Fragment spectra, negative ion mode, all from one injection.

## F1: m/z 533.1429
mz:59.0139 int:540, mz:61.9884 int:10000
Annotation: Small ions: 59.0139 C2H3O2-. Ranked ion formulas (unconfirmed): C24H25N2O12-, score 0.11. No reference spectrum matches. Collision energy 27.5.

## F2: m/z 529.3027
mz:59.0139 int:4890 C2H3O2-, mz:61.9884 int:640, mz:71.0139 int:660 C3H3O2-, mz:89.0245 int:700 C3H5O3-, mz:101.0245 int:760 C4H5O3-,
mz:113.0244 int:310, mz:195.1388 int:940 C12H19O2-, mz:209.1187 int:320, mz:223.1336 int:760 C13H19O3-, mz:253.0932 int:2581 C9H17O8-,
mz:275.2015 int:1000 C18H27O2-, mz:289.1809 int:620 C18H25O3-, mz:293.2129 int:10000 C18H29O3-, mz:307.1925 int:1140 C18H27O4-, mz:447.1331 int:540
Annotation: Tentatively the lipid MGMG 18:3;O (C27H46O10, [M-H]-). Collision energy 27.5.

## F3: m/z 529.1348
mz:59.0139 int:10000 C2H3O2-, mz:61.9884 int:460, mz:92.1074 int:320, mz:96.9933 int:430 C4HO3-, mz:121.0296 int:1160 C7H5O2-,
mz:141.0172 int:3601, mz:191.0564 int:510 C7H11O6-, mz:437.2711 int:780, mz:481.2610 int:690, mz:499.2719 int:1080
Annotation: Tentative composition C26H25O12-. Collision energy 27.5.

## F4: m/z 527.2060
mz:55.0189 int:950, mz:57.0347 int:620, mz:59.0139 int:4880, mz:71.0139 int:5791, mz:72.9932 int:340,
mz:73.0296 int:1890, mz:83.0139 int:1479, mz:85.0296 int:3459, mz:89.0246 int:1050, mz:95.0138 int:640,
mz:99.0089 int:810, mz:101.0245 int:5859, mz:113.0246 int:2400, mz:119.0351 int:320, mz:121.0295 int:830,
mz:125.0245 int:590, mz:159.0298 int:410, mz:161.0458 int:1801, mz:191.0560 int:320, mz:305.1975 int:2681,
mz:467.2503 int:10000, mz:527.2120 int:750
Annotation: Small ions: 161.0458 C6H9O5-, 125.0245 C6H5O3-, 113.0246 C5H5O3-, 101.0245 C4H5O3-, 99.0089 C4H3O3-, 95.0138 C5H3O2-, 89.0246 C3H5O3-, 85.0296 C4H5O2-, 83.0139 C4H3O2-, 73.0296 C3H5O2-, 71.0139 C3H3O2-, 59.0139 C2H3O2-, 57.0347 C3H5O-, 55.0189 C3H3O-. No confident formula. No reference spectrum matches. Collision energy 27.5.

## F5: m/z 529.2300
mz:59.0139 int:3469 C2H3O2-, mz:71.0138 int:1990 C3H3O2-, mz:83.0141 int:750 C4H3O2-, mz:85.0296 int:1020 C4H5O2-, mz:89.0245 int:1930 C3H5O3-,
mz:93.0346 int:1150 C6H5O-, mz:96.9601 int:2720, mz:99.0088 int:630 C4H3O3-, mz:101.0243 int:760 C4H5O3-, mz:109.0296 int:550 C6H5O2-,
mz:111.0089 int:890 C5H3O3-, mz:113.0245 int:730 C5H5O3-, mz:113.9958 int:3020 C4H2O4-•, mz:115.0039 int:1429 C4H3O4-, mz:116.9279 int:440,
mz:119.0344 int:460 C4H7O4-, mz:121.0295 int:1100 C7H5O2-, mz:128.0117 int:450, mz:128.9016 int:510, mz:156.0067 int:3611 C6H4O5-•,
mz:173.0460 int:1100 C7H9O5-, mz:174.0170 int:10000 C6H6O6-•, mz:191.0567 int:1300 C7H11O6-, mz:469.2070 int:1190 C23H33O10-
Annotation: Tentative composition C25H37O12-. Collision energy 27.5.

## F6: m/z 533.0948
mz:59.0139 int:1030 C2H3O2-, mz:71.0138 int:550 C3H3O2-, mz:75.0088 int:520 C2H3O3-, mz:85.0295 int:410 C4H5O2-, mz:93.0347 int:380,
mz:105.0193 int:390, mz:121.0296 int:2100 C7H5O2-, mz:129.0197 int:350, mz:135.0302 int:310, mz:177.0409 int:480 C6H9O6-,
mz:185.0604 int:360, mz:187.0410 int:460 C11H7O3-, mz:191.0563 int:470 C7H11O6-, mz:195.0498 int:340, mz:211.0400 int:410 C13H7O3-,
mz:227.0354 int:4021 C13H7O4-, mz:229.0508 int:1429 C13H9O4-, mz:255.0303 int:8672, mz:256.0373 int:510, mz:257.0462 int:690 C14H9O5-,
mz:284.0330 int:9268 C15H8O6-•, mz:285.0409 int:10000 C15H9O6-, mz:401.1444 int:370, mz:489.1050 int:5171 C23H21O12-
Annotation: Tentatively UNII-Y21Y84KXUM, O=C(O)CC(=O)OCC1OC(Oc2c(-c3ccc(O)cc3)oc3cc(O)cc(O)c3c2=O)C(O)C(O)C1O or a related isomer (C24H22O14, [M-H]-). Likely class: Flavonoids. Collision energy 27.5.
Structure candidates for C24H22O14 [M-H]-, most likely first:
  0.35 UNII-Y21Y84KXUM, O=C(O)CC(=O)OCC1OC(Oc2c(-c3ccc(O)cc3)oc3cc(O)cc(O)c3c2=O)C(O)C(O)C1O
  0.08 O=C(O)CC(=O)OC1C(CO)OC(Oc2c(-c3ccc(O)cc3)oc3cc(O)cc(O)c3c2=O)C(O)C1O
  0.07 O=C(O)CC(=O)OC1C(O)C(CO)OC(Oc2c(-c3ccc(O)cc3)oc3cc(O)cc(O)c3c2=O)C1O
  0.50 none of these

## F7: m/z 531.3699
mz:59.0139 int:10000 C2H3O2-, mz:61.9884 int:330, mz:471.3485 int:710 C30H47O4-
Annotation: Ion C32H51O6-, likely [M-H]- of C32H52O6; structure open. Collision energy 27.5.

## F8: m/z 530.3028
mz:61.9884 int:310, mz:78.9591 int:1530, mz:168.0433 int:310, mz:224.0699 int:770, mz:255.2335 int:10000 C16H31O2-,
mz:480.3106 int:4880
Annotation: Likely the lipid LPC 16:0 (C24H50NO7P, [M+Cl]-). Collision energy 27.5.

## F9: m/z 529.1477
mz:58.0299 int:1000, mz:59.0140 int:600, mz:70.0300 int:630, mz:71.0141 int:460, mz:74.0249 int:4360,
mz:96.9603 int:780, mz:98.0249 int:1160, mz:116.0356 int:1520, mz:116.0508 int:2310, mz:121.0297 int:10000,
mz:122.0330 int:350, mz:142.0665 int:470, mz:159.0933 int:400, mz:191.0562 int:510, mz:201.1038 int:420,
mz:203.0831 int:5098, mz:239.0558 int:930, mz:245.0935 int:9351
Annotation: Small ions: 116.0508 C8H6N-, 116.0356 C4H6NO3-, 98.0249 C4H4NO2-, 74.0249 C2H4NO2-, 70.0300 C3H4NO-, 59.0140 C2H3O2-, 58.0299 C2H4NO-. Ranked ion formulas (unconfirmed): C22H29N2O11S-, score 0.09. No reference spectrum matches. Collision energy 27.5.

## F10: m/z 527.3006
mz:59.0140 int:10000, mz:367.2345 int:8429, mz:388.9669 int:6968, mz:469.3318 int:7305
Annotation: Tentative composition C31H43O7-. Collision energy 27.5.

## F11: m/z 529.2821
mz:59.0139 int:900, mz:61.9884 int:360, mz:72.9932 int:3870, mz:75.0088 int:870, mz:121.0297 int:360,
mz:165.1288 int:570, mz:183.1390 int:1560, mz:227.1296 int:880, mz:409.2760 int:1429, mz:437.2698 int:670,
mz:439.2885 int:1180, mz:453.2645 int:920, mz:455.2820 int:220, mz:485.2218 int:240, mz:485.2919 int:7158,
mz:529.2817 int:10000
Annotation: Losses from the precursor: CO2 to 485.2919. Small ions: 165.1288 C11H17O-, 75.0088 C2H3O3-, 72.9932 C2HO3-, 59.0139 C2H3O2-. Ranked ion formulas (unconfirmed): C31H37N4O4-, score 0.17. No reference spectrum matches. Collision energy 27.5.

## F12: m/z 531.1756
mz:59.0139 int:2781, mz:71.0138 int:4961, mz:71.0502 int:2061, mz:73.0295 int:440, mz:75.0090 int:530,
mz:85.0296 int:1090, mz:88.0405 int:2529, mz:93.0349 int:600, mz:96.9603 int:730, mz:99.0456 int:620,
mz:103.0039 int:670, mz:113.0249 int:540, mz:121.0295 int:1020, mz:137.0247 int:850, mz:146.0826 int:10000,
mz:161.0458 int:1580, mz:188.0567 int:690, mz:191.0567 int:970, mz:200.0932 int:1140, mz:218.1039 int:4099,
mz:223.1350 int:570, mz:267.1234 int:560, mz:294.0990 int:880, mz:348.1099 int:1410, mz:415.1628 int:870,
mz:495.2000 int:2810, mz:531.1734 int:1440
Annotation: Losses from the precursor: HCl to 495.2000. Small ions: 161.0458 C6H9O5-, 146.0826 C6H12NO3-, 113.0249 C5H5O3-, 103.0039 C3H3O4-, 99.0456 C5H7O2-, 93.0349 C6H5O-, 88.0405 C3H6NO2-, 85.0296 C4H5O2-, 75.0090 C2H3O3-, 71.0502 C4H7O-, 71.0138 C3H3O2-, 59.0139 C2H3O2-. No confident formula. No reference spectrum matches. Collision energy 27.5.

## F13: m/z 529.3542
mz:59.0139 int:10000 C2H3O2-, mz:485.3282 int:870 C30H45O5-
Annotation: Ion C32H49O6-, likely [M-H]- of C32H50O6; structure open. Collision energy 27.5.

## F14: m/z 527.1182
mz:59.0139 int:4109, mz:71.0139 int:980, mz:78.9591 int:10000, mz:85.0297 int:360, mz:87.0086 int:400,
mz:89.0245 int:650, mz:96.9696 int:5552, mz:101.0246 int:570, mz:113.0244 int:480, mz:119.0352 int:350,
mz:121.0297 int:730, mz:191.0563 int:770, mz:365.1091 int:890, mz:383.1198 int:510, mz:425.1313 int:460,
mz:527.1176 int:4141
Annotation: Small ions: 101.0246 C4H5O3-, 89.0245 C3H5O3-, 71.0139 C3H3O2-, 59.0139 C2H3O2-. Ranked ion formulas (unconfirmed): C19H28O15P-, score 0.29. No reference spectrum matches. Collision energy 27.5.

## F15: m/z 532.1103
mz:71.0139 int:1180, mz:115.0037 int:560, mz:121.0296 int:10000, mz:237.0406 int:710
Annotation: Ranked ion formulas (unconfirmed): C24H22NO13-, score 0.63; C16H28N3O13P2-, score 0.34. The first would be C24H23NO13 as [M-H]-. Under C24H22NO13-: assigned ions: 237.0406 C11H9O6-, 121.0296 C7H5O2-, 115.0037 C4H3O4-, 71.0139 C3H3O2-. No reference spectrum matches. Collision energy 27.5.

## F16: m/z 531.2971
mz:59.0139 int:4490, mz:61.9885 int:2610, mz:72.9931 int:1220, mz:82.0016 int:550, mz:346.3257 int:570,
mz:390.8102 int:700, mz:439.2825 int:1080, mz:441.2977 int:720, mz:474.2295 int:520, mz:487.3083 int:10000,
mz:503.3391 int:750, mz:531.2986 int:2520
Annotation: Losses from the precursor: CO2 to 487.3083. Small ions: 72.9931 C2HO3-, 59.0139 C2H3O2-. No confident formula. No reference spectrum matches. Collision energy 27.5.

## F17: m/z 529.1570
mz:59.0140 int:950 C2H3O2-, mz:71.0138 int:660 C3H3O2-, mz:85.0294 int:320, mz:89.0244 int:460 C3H5O3-, mz:101.0246 int:440 C4H5O3-,
mz:113.0248 int:370, mz:117.0347 int:2771 C8H5O-, mz:119.0500 int:440 C8H7O-, mz:145.0297 int:10000 C9H5O2-, mz:163.0400 int:390,
mz:469.2285 int:500, mz:529.1570 int:1060 C23H29O14- precursor
Annotation: Tentatively CC(=O)OC1C(OC2(CO)OC(CO)C(O)C2OC(=O)C=Cc2ccc(O)cc2)OC(CO)C(O)C1O or a related isomer (C23H30O14, [M-H]-). Likely class: Cinnamic acids and derivatives. Collision energy 27.5.
Structure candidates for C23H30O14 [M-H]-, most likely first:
  0.19 CC(=O)OC1C(OC2(CO)OC(CO)C(O)C2OC(=O)C=Cc2ccc(O)cc2)OC(CO)C(O)C1O
  0.81 none of these

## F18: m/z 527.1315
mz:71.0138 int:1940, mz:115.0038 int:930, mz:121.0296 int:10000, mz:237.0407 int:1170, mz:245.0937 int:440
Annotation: Small ions: 115.0038 C4H3O4-, 71.0138 C3H3O2-. Ranked ion formulas (unconfirmed): C25H23N2O11-, score 0.17. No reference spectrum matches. Collision energy 27.5.

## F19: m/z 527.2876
mz:59.0139 int:1460 C2H3O2-, mz:71.0140 int:750 C3H3O2-, mz:111.0819 int:1060 C7H11O-, mz:195.1390 int:910 C12H19O2-, mz:253.0927 int:1100 C9H17O8-,
mz:291.1971 int:10000 C18H27O3-
Annotation: Ion C27H43O10-, likely [M-H]- of C27H44O10; structure open. Likely class: Fatty Acyls. Collision energy 27.5.

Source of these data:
Species named by the depositors: Prunus persica
Acquired on: Q Exactive
Data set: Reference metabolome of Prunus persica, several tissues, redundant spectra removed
